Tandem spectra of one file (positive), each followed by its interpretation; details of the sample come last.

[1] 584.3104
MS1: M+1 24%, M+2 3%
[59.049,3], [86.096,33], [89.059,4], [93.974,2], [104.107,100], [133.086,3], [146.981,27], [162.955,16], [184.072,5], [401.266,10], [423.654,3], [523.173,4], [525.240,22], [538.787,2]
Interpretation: Tentatively the lipid LPC 20:3 (C28H52NO7P, [M+K]+). Another ion of the same compound would help confirm this. Confidence 0.66. Retention time: 351 s. Collision energy 27.5.

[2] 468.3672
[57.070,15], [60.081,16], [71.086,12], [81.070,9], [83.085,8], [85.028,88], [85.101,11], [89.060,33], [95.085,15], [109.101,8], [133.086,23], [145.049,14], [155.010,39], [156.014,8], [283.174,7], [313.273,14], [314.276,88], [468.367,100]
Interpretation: Composition C27H50NO5+; not identified further. Confidence 0.97. The spectrum may be mixed. Retention time: 350 s. Collision energy 27.5.

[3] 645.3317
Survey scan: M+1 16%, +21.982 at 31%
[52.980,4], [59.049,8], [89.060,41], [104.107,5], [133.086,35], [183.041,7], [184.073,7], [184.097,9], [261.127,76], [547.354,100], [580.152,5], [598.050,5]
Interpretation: Tentatively CCCCCC=CCC=CCC=CCC=CCCCC(=O)SCCNC(=O)CCNC(=O)C(O)C(C)(C)COP(=O)(O)O or a related isomer (C31H53N2O8PS, [M+H]+). Likely class: Carboxylic acids and derivatives. Confidence 0.70. Retention time: 355 s. Collision energy 27.5.
Candidates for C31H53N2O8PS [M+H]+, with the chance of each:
CCCCCC=CCC=CCC=CCC=CCCCC(=O)SCCNC(=O)CCNC(=O)C(O)C(C)(C)COP(=O)(O)O: 0.70
not listed: 0.30

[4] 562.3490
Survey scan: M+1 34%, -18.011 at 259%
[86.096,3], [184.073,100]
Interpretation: Probably PC 20:2, C28H52NO8P, as [M+H]+. Confidence 0.72. Retention time: 352 s. Collision energy 27.5.

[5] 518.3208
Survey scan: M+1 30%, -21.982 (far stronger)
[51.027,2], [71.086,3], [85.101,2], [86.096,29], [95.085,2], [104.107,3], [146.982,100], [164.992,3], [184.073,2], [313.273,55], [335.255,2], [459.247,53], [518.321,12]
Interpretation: Probably LPC 16:0, C24H50NO7P, as [M+Na]+. Confidence 0.71. Retention time: 354 s. Collision energy 27.5.

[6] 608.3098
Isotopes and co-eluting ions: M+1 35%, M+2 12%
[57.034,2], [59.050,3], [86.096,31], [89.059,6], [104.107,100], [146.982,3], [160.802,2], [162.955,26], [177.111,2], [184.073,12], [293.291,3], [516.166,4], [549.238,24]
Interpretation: Tentatively the lipid LPC 22:5 (C30H52NO7P, [M+K]+). Confidence 0.56. Retention time: 351 s. Collision energy 27.5.

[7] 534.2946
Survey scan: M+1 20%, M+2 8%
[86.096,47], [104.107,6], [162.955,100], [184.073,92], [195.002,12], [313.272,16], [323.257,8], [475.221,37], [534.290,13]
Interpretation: Tentatively the lipid LPC 16:0 (C24H50NO7P, [M+K]+). Confidence 0.62. Retention time: 354 s. Collision energy 27.5.

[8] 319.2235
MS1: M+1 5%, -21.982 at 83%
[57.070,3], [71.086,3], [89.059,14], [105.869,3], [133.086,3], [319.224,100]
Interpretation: Tentative composition C18H32NaO3+. This scan alone may not settle the call. Confidence 0.72. Retention time: 350 s. Collision energy 27.5.

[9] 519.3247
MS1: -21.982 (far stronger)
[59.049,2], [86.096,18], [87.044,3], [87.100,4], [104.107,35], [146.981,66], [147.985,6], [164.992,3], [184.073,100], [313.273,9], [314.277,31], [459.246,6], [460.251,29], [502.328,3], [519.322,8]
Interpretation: Composition C24H50NNaO7P+; not identified further. Likely class: Glycerophospholipids. The selected precursor is its M+1 isotope peak. Confidence 0.98. Retention time: 354 s. Collision energy 27.5.

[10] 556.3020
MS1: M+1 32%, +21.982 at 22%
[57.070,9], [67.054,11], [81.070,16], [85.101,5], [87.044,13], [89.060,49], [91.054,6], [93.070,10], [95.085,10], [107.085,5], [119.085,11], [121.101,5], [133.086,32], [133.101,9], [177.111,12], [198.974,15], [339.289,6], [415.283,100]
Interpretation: Tentative composition C28H47NO8P+. Confidence 0.77. Retention time: 348 s. Collision energy 27.5.

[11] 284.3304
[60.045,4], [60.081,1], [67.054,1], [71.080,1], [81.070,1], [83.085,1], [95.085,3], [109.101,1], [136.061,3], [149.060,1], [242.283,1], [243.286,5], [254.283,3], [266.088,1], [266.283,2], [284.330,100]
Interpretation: Tentative composition C19H42N+. This scan alone may not settle the call. The spectrum may be mixed. Retention time: 350 s. Collision energy 27.5.

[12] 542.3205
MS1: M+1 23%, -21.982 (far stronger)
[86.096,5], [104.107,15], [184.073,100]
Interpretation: Probably LPC 20:5, C28H48NO7P, as [M+H]+. Confidence 0.82. Retention time: 350 s. Collision energy 27.5.

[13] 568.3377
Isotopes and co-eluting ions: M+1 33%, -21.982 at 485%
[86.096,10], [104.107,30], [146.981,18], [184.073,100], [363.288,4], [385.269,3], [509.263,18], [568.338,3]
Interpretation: Probably LPC 22:6, C30H50NO7P, as [M+H]+. Confidence 0.82. Retention time: 349 s. Collision energy 27.5.

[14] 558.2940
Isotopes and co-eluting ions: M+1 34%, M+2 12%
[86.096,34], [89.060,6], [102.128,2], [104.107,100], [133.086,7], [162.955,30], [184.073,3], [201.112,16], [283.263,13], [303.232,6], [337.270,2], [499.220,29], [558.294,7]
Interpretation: Probably LPC 18:2, C26H50NO7P, as [M+K]+. Confidence 0.78. Retention time: 352 s. Collision energy 27.5.

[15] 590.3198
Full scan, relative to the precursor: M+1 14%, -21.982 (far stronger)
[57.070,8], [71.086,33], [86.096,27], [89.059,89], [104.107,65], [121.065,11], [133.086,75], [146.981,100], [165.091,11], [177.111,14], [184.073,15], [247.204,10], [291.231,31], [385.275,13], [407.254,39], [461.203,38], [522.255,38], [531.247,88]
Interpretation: Probably LPC 22:6, C30H50NO7P, as [M+Na]+. Another ion of the same compound would help confirm this. Confidence 0.79. Retention time: 346 s. Collision energy 27.5.

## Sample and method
Mass spectrometer: Thermo Q Exactive Orbitrap
Study design: Heart lipidomics of wild type and CHCHD10 S55L heterozygous knock-in mice fed a control or high fat diet from in utero until 75 days. The study tests how high fat diet alters the heart lipid profile in mutant versus wild type mice.
Method: positive mode
Run type: pooled QC
This injection: material: Heart; treatment: High Fat Diet; genotype: CHCHD10 S55L Het
Project: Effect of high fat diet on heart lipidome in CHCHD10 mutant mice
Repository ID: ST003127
